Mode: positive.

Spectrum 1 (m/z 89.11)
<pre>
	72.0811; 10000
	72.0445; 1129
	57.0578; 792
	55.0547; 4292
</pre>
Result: No confident formula. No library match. tR 3.0 min.

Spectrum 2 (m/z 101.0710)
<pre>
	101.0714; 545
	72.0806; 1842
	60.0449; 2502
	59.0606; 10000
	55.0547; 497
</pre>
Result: By mass alone: 60.0449 C2H6NO+, 59.0606 C2H7N2+. No confident formula. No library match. tR 3.1 min.

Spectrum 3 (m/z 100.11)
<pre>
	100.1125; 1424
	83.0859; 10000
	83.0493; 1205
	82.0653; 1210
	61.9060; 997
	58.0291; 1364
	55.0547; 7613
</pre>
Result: No confident formula. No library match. tR 3.1 min.

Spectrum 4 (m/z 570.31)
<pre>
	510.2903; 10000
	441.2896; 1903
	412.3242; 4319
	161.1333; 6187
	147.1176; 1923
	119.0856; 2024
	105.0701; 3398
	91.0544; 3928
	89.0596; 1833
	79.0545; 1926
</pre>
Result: By mass alone: 119.0856 C9H11+, 105.0701 C8H9+, 91.0544 C7H7+, 89.0596 C4H9O2+, 79.0545 C6H7+. No confident formula. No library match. tR 3.3 min.

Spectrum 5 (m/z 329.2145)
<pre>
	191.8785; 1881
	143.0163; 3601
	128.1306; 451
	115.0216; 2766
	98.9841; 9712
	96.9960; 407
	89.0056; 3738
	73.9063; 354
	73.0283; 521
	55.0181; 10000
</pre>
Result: By mass alone: 73.0283 C3H5O2+, 55.0181 C3H3O+. No confident formula. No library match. tR 3.4 min.

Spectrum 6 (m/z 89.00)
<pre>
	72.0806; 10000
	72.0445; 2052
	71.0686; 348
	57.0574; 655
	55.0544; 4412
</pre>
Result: No confident formula. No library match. tR 3.4 min.

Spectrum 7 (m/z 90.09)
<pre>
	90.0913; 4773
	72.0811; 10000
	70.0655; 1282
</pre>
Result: By mass alone: 72.0811 C4H10N+. No confident formula. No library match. tR 3.5 min.

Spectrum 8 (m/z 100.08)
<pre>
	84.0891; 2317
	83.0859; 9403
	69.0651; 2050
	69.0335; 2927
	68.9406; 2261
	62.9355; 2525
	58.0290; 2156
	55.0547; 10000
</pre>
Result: No confident formula. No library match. tR 3.5 min.

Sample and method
Species: Homo sapiens
MS platform: Q Exactive
Study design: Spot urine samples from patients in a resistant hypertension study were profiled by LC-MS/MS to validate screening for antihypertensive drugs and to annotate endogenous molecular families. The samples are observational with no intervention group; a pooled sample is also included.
Preparation in this study: Urine (5 uL) extracted in chloroform/methanol/water (1:3:1) at 4 C, centrifuged; pHILIC (ZIC-pHILIC) LC, Q Exactive Orbitrap, positive mode Top5/Top10 MS/MS.
Sample metadata: smoking: NonSmoker; material: urine; clinical group: resistant hypertension patients; extract: chloroform/methanol/water (1:3:1); method: pHILIC, Q Exactive, positive mode MS/MS
Data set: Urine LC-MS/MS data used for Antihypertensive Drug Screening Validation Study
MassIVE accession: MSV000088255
